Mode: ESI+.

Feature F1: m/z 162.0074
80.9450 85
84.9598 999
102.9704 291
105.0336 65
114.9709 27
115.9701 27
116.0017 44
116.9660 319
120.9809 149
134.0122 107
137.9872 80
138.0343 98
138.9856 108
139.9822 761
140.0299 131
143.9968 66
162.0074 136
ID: Reads as inorganic or metal-containing ion. (p = 0.80). Observed at 2.4 min.

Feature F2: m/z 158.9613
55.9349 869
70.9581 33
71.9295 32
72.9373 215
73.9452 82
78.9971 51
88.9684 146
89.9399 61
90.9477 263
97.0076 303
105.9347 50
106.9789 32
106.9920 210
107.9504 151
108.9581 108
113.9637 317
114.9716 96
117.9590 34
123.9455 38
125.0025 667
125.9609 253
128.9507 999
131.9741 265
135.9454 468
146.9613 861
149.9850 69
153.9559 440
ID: Reads as inorganic or metal-containing ion. (p = 0.80). Observed at 2.6 min.

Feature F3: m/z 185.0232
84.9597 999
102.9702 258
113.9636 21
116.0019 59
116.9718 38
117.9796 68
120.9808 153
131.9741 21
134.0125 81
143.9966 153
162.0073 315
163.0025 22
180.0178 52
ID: Reads as calcium adduct ion (CaC5H9N2O3+). (p = 0.93). Observed at 2.6 min.

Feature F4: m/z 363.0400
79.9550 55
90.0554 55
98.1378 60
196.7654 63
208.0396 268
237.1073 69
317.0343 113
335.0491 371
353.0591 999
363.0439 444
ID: Losses from the precursor: CH2O2 to 317.0343. Observed at 2.3 min.

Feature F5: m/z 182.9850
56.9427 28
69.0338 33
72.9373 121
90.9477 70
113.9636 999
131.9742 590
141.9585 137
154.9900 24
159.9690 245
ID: Reads as inorganic or metal-containing ion. (p = 0.80). Observed at 2.5 min.

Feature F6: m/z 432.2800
66.9159 24
87.0440 47 C4H7O2+
89.0597 999 C4H9O2+
101.1152 26
103.9045 30
133.0858 661 C6H13O3+
165.0244 26
177.1121 200 C8H17O4+
202.8806 33
282.0739 29
415.2523 169 C18H39O10+ (NH3 lost)
ID: [M+NH4]+ of C18H38O10, probably Nonaethylene glycol, OCCOCCOCCOCCOCCOCCOCCOCCOCCO. Likely class: Organooxygen compounds. (p = 0.87). Observed at 2.6 min.
Chance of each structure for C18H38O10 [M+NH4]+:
  Nonaethylene glycol, OCCOCCOCCOCCOCCOCCOCCOCCOCCO: 0.87
  not listed: 0.13

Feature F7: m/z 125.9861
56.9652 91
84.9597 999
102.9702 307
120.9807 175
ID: Reads as calcium adduct ion (CaC3H4NO2+). (p = 0.65). Observed at 2.6 min.

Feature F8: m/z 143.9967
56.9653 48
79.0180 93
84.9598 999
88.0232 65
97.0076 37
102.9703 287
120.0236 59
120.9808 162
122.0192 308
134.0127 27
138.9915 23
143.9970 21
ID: Reads as inorganic or metal-containing ion. A better scan would help confirm this. (p = 0.78). Observed at 2.2 min.

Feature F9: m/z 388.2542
70.0655 45
87.0444 28
89.0598 999 C4H9O2+
107.0704 28
133.0859 581 C6H13O3+
136.9357 28
177.1122 137 C8H17O4+
213.7512 28
371.2274 142 C16H35O9+ (NH3 lost)
ID: [M+NH4]+ of C16H34O9, probably Octaethylene glycol, OCCOCCOCCOCCOCCOCCOCCOCCO. Likely class: Organooxygen compounds. (p = 0.89). Observed at 2.4 min.
Chance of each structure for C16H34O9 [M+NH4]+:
  Octaethylene glycol, OCCOCCOCCOCCOCCOCCOCCOCCO: 0.89
  not listed: 0.11

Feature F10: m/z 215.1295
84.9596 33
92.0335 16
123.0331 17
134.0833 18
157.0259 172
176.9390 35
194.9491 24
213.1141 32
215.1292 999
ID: Reads as inorganic or metal-containing ion. A better scan would help confirm this. (p = 0.74). Observed at 2.2 min.

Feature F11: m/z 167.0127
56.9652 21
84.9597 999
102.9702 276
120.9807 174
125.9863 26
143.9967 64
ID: Reads as inorganic or metal-containing ion. (p = 0.80). Observed at 2.6 min.

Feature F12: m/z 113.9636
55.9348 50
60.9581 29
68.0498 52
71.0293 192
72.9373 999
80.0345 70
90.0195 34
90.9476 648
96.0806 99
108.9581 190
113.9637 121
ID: Reads as iron adduct ion (FeC2H4NO+). (p = 0.97). Observed at 2.6 min.

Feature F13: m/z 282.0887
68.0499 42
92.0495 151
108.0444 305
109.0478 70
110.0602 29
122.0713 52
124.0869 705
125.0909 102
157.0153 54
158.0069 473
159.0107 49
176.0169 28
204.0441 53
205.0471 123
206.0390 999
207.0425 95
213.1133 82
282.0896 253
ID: Unassigned. Observed at 2.3 min.

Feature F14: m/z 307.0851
65.0389 12
93.0334 44 C6H5O+
95.0601 8
108.0445 13
120.0443 102 C7H6NO+ (C6H9N3O2S lost)
122.0710 30 C6H8N3+ (C7H7NO3S lost)
123.0789 124 C6H9N3+•
124.0869 316 C6H10N3+ (C7H5NO3S lost)
136.0394 100 C7H6NO2+ (C6H9N3OS lost)
138.0548 25 C7H8NO2+ (C6H7N3OS lost)
148.0504 91 C7H6N3O+ (C6H9NO2S lost)
184.0061 230 C7H6NO3S+ (C6H9N3 lost)
185.0094 10
186.0333 8
204.0438 375 C6H10N3O3S+ (C7H5N lost)
213.1139 23 C12H13N4+ (CH2O3S lost)
241.1081 161 C13H13N4O+ (H2O2S lost)
242.1118 9
273.9262 8
307.0852 999 precursor
ID: [M+H]+ of C13H14N4O3S, probably Cc1cc(C)nc(NS(=O)(=O)c2ccc(NC=O)cc2)n1. Likely class: Benzene and substituted derivatives. (p = 0.73). Observed at 2.3 min.
Chance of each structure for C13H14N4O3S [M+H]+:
  Cc1cc(C)nc(NS(=O)(=O)c2ccc(NC=O)cc2)n1: 0.73
  not listed: 0.27

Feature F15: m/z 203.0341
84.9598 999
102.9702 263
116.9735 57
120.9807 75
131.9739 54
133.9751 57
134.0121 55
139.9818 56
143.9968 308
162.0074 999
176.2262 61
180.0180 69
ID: Reads as calcium adduct ion (CaC5H11N2O4+). (p = 0.66). Observed at 2.3 min.

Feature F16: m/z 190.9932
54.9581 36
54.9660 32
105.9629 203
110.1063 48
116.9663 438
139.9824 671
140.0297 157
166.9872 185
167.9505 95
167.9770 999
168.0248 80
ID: Reads as inorganic or metal-containing ion. (p = 0.80). Observed at 2.4 min.

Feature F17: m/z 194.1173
58.0655 164 C3H8N+ (C8H8O2 lost)
107.0489 28 C7H7O+ (C4H9NO lost)
135.0440 592 C8H7O2+ (C3H9N lost)
136.0475 25
194.1173 999 precursor
ID: Tentatively (4-carboxyphenyl)methyl-trimethylazanium, C[N+](C)(C)Cc1ccc(C(=O)O)cc1 (C11H16NO2, [M]+). (p = 0.57). Observed at 2.6 min.
Chance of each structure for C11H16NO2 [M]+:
  (4-carboxyphenyl)methyl-trimethylazanium, C[N+](C)(C)Cc1ccc(C(=O)O)cc1: 0.57
  (3-carboxyphenyl)methyl-trimethylazanium, C[N+](C)(C)Cc1cccc(C(=O)O)c1: 0.06
  not listed: 0.37

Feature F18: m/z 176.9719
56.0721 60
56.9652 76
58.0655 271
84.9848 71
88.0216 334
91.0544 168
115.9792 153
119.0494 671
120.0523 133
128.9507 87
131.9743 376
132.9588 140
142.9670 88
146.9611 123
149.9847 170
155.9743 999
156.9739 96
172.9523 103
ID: Reads as inorganic or metal-containing ion. (p = 0.80). Observed at 2.2 min.

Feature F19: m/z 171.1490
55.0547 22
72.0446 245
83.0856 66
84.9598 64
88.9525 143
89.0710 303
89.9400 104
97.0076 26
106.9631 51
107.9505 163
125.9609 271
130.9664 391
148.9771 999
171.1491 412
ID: Ion formula probably C9H19N2O+. Some main peaks are unassigned, so the spectrum may be mixed. Observed at 2.2 min.

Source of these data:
Mass spectrometer: Q Exactive
Sample metadata: run type: blank
Project: SEED - Saliva Dataset
